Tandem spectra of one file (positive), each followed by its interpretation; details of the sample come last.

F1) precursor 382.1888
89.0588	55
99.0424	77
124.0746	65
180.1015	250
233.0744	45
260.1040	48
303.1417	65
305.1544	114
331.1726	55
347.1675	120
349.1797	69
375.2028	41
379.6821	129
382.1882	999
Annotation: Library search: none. No formula scored well. Fragments with one fitting formula: 89.0588 C4H9O2+. Possible markers: 89.0588 (polyethylene glycol unit). It comes off at 209 s.

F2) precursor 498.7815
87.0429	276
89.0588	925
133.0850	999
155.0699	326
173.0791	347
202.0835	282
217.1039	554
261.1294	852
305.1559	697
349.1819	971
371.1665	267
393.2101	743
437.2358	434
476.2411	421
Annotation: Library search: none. No formula scored well. Fragments with one fitting formula: 89.0588 C4H9O2+, 87.0429 C4H7O2+. Possible markers: 89.0588 (polyethylene glycol unit). It comes off at 215 s.

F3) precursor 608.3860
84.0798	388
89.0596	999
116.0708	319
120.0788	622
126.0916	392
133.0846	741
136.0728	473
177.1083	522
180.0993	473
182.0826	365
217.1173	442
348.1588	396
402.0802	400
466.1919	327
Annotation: Best ion formula, uncertain: C26H58NO14+. It comes off at 204 s.
Fragment ions: 89.0596: C4H9O2+; 133.0846: C6H13O3+; 180.0993: C10H14NO2+

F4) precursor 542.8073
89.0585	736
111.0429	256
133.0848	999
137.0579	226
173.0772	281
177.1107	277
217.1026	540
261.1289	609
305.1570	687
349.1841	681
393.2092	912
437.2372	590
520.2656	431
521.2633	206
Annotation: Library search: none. No formula scored well. Fragments with one fitting formula: 89.0585 C4H9O2+. Possible markers: 89.0585 (polyethylene glycol unit). It comes off at 221 s.

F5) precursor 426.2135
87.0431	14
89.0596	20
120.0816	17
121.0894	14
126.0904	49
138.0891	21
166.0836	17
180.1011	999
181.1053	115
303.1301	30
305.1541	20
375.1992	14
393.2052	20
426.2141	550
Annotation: Likely formula C22H27N5O4 ([M+H]+, ion C22H28N5O4+). This scan alone may not settle the call. It comes off at 218 s.
Fragment ions: 126.0904: C7H12NO+; 180.1011: C10H14NO2+; 426.2141: precursor

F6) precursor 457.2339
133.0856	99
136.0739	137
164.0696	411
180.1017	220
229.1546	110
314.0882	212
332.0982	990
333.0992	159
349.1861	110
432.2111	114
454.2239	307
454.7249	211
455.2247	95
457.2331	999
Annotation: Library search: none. No formula scored well. It comes off at 208 s.

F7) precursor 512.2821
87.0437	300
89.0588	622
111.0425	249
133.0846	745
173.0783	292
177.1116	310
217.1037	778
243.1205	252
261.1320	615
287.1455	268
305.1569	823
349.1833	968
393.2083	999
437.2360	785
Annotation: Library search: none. Formula candidates: C26H42NO9+, score 0.27. Fragments with one fitting formula: 89.0588 C4H9O2+, 87.0437 C4H7O2+. Possible markers: 89.0588 (polyethylene glycol unit). It comes off at 218 s.

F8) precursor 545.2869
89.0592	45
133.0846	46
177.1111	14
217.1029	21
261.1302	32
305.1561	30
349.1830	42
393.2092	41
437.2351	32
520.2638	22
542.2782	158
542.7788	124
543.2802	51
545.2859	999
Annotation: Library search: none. No formula scored well. Fragments with one fitting formula: 89.0592 C4H9O2+. Possible markers: 89.0592 (polyethylene glycol unit). It comes off at 221 s.

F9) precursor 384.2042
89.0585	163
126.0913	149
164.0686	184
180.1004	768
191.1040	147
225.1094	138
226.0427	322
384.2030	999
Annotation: Best ion formula, uncertain: C23H27N3NaO+. This scan alone may not settle the call. It comes off at 216 s.

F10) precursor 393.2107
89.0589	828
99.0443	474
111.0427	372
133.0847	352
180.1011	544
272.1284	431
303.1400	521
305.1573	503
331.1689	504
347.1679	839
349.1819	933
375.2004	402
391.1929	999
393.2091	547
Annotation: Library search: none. Formula candidates: C19H29N4O5+, score 0.14. Neutral losses: H2O to 375.2004, C2H6O to 347.1679. Fragments with one fitting formula: 89.0589 C4H9O2+. Possible markers: 89.0589 (polyethylene glycol unit). It comes off at 213 s.

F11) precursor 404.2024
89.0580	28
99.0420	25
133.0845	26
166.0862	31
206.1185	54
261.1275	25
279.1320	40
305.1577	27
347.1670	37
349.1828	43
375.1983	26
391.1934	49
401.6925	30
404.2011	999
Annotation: Best ion formula, uncertain: C20H31NNaO6+. This ion alone may not settle the call. It comes off at 213 s.
Fragment ions: 89.0580: C4H9O2+; 133.0845: C6H13O3+; 166.0862: C9H12NO2+

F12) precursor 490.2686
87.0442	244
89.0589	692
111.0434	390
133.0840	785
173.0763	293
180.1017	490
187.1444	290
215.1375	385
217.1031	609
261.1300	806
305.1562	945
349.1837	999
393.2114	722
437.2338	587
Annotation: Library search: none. No formula scored well. Fragments with one fitting formula: 89.0589 C4H9O2+, 87.0442 C4H7O2+. Possible markers: 89.0589 (polyethylene glycol unit). It comes off at 215 s.

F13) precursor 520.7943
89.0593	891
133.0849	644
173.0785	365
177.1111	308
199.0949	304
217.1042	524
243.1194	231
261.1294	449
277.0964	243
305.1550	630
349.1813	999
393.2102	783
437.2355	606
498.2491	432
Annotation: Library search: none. No formula scored well. Fragments with one fitting formula: 89.0593 C4H9O2+. Possible markers: 89.0593 (polyethylene glycol unit). It comes off at 218 s.

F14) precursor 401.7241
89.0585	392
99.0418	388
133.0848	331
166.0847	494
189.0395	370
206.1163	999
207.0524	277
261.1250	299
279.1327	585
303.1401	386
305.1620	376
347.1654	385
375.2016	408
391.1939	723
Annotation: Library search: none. No formula scored well. Fragments with one fitting formula: 89.0585 C4H9O2+. Possible markers: 89.0585 (polyethylene glycol unit). It comes off at 214 s.

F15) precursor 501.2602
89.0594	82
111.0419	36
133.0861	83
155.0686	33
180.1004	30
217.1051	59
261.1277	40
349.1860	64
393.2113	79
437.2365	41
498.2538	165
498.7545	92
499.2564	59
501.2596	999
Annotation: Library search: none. No formula scored well. Fragments with one fitting formula: 89.0594 C4H9O2+. Possible markers: 89.0594 (polyethylene glycol unit). It comes off at 216 s.

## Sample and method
Organism or sample type: Homo sapiens
Acquired on: maXis
Preparation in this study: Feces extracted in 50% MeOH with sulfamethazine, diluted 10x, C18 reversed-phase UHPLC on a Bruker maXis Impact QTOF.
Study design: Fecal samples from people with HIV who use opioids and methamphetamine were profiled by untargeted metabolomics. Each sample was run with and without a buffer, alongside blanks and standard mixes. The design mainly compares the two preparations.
Extract: 50% methanol
Material: feces
Method: C18 RP-UHPLC, Bruker maXis Impact
Clinical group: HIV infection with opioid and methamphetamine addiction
Treatment: no buffer
Project: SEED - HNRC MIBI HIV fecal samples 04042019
Tags: CMI, SEED, HIV, fecal, Human
Repository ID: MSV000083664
